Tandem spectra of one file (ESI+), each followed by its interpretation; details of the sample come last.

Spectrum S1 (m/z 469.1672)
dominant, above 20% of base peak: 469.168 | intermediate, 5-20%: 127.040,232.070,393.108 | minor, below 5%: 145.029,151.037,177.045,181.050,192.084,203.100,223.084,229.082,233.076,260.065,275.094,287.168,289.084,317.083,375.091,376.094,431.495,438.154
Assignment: Best ion formula, uncertain: C20H30NaO11+. Another ion of the same compound would help confirm this. tR 1.8 min.

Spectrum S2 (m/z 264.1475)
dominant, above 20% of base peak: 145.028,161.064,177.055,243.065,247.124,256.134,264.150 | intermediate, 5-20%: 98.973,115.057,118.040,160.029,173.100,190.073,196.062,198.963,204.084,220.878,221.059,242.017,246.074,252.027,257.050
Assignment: By mass alone: 118.040 C6H4N3+. tR 1.8 min.

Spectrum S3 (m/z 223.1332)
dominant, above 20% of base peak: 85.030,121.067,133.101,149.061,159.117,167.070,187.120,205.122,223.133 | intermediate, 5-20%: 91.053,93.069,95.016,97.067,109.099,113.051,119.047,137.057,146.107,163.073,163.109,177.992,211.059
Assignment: The ion is C13H19O3+. tR 1.9 min.

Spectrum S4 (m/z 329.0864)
dominant, above 20% of base peak: 105.034 [C7H5O+],119.084,123.118,149.061 [C9H9O2+ (loss of C5H8O7)],159.117,167.070 [C9H11O3+ (loss of C5H6O6)],205.122,223.134 | intermediate, 5-20%: 95.014 [C5H3O2+],113.101,121.068,121.103,123.044 [C7H7O2+],125.024 [C6H5O3+],131.083,137.059 [C8H9O2+ (loss of C6H8O7)],150.067,177.130,187.112,206.126,224.135,327.153
Assignment: Best ion formula, uncertain: C14H17O9+. This scan alone may not settle the call. tR 1.9 min.

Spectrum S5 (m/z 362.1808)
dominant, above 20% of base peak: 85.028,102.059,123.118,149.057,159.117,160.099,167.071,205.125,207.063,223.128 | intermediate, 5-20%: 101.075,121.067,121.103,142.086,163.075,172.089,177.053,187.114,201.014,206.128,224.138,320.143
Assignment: Best ion formula, uncertain: C16H28NO8+. Much of the strong signal is not assigned to this ion. tR 1.9 min.

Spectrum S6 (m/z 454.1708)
dominant, above 20% of base peak: 177.055 [C10H9O3+],454.171 [C21H28NO10+ (precursor)] | intermediate, 5-20%: 136.075 [C8H10NO+],145.030,149.061,153.129,163.039 [C9H7O3+],178.058,292.108,339.101,401.324 | minor, below 5%: 105.017,117.032,127.110,151.040 [C8H7O3+],154.047,154.131,178.021,305.045,353.136,399.163,452.226
Assignment: Best ion formula, uncertain: C21H28NO10+. tR 1.9 min.

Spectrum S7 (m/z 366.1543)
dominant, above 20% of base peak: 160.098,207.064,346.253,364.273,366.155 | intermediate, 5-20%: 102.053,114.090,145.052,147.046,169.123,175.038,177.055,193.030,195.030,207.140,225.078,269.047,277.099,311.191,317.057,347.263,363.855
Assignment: The ion is C18H24NO7+. This scan alone may not settle the call. tR 1.9 min.

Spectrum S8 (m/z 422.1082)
dominant, above 20% of base peak: 106.029 [C6H4NO+],124.040 [C6H6NO2+],137.024 [C7H5O3+],250.070,268.081 [C12H14NO6+ (loss of C7H6O4)],422.110 [C19H20NO10+ (precursor)] | intermediate, 5-20%: 78.035 [C5H4N+],85.044,97.028 [C5H5O2+],99.047,127.040 [C6H7O3+],147.048,217.004,252.031,269.089 [C12H15NO6+•],340.054,351.088,399.236,404.098 [C19H18NO9+ (loss of H2O)],409.195,409.734,420.092
Assignment: Best ion formula, uncertain: C19H20NO10+. tR 1.9 min.

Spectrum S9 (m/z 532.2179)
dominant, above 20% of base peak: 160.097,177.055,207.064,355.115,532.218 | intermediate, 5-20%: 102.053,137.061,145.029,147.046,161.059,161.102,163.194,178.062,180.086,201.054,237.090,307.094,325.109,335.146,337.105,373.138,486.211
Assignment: Precursor loses CH2O2 to 486.211. By mass alone: 160.097 C7H14NO3+. tR 2.0 min.

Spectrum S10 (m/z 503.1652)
dominant, above 20% of base peak: 120.081 [C8H10N+],206.081 [C11H12NO3+],252.086 [C12H14NO5+] | intermediate, 5-20%: 146.060 [C9H8NO+],188.070 [C11H10NO2+],207.085,234.074,253.088 | minor, below 5%: 118.065,121.084,147.066,166.078,175.042,192.065,193.049,207.064
Assignment: Best ion formula, uncertain: C24H27N2O10+. Another ion of the same compound would help confirm this. tR 2.0 min.

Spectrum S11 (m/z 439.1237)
dominant, above 20% of base peak: 151.040 [C8H7O3+],313.094 | intermediate, 5-20%: 127.038,152.042,169.051,295.082 [C14H15O7+ (loss of C6H8O4)] | minor, below 5%: 97.031,125.058,145.047,150.990,170.052,217.049,252.079,296.095,437.236
Assignment: C20H23O11+; most likely C20H22O11 as [M+H]+. No structure assigned. This scan alone may not settle the call. tR 2.0 min.
Ranked candidates for C20H22O11 [M+H]+: COc1cc(C(=O)OCC2OC(Oc3cc(O)cc(O)c3)C(O)C(O)C2O)ccc1O, p=27%; COc1cc(C(=O)OCC2OC(Oc3ccc(O)cc3O)C(O)C(O)C2O)ccc1O (in silico), p=3%; something else, p=70%

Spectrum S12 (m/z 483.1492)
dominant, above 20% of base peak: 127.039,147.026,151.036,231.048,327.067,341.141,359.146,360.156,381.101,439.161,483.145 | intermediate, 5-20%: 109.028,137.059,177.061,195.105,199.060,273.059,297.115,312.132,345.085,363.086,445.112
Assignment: Precursor loses CO2 to 439.161. tR 2.1 min.

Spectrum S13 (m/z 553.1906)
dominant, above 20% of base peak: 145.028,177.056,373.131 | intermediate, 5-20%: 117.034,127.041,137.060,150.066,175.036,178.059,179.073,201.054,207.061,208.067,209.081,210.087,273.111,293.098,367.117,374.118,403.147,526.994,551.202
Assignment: The ion is C26H33O13+. This scan alone may not settle the call. tR 2.1 min.

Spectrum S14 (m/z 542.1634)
dominant, above 20% of base peak: 175.039 [C10H7O3+],207.066 [C11H11O4+],542.165 [C25H29NNaO11+ (precursor)] | intermediate, 5-20%: 119.049 [C8H7O+],147.044 [C9H7O2+],177.056 [C10H9O3+],181.052 [C12H7NO+•],208.068,369.121 [C20H19NO6+•],395.104,474.169,498.493,507.499,509.997,519.005 | minor, below 5%: 145.027,193.053,207.037,209.154,498.968,538.766,539.189
Assignment: C25H29NNaO11+; most likely C25H29NO11 as [M+Na]+. No structure assigned. Class: Carboxylic acids and derivatives. Another ion of the same compound would help confirm this. tR 2.1 min.

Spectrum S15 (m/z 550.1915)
dominant, above 20% of base peak: 145.027,177.055 [C10H9O3+],207.067 [C14H9NO+•],209.082 | intermediate, 5-20%: 117.036,119.050 [C8H7O+],149.058,161.061 [C10H9O2+],175.038,176.044,178.058,182.085,191.064,192.070,201.054 [C12H9O3+],211.102,267.116 [C21H15+],355.121 [C23H17NO3+•],373.127 [C20H21O7+ (loss of C6H11NO5)],385.125,526.995,535.181
Assignment: Best ion formula, uncertain: C26H32NO12+. This scan alone may not settle the call. tR 2.1 min.

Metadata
Sample origin: Citrus sinensis
Mass spectrometer: maXis 4G
Preparation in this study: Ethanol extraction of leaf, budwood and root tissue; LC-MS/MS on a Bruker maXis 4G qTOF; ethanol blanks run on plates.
Sample metadata: disease rating: 4; material: Budwood; strain: Ruby Red scion; setting: orchard grove; genotype: rootstock 897 (Cleo x Flying Dragon Trifoliate); health: Sick; extract: ethanol
Dataset: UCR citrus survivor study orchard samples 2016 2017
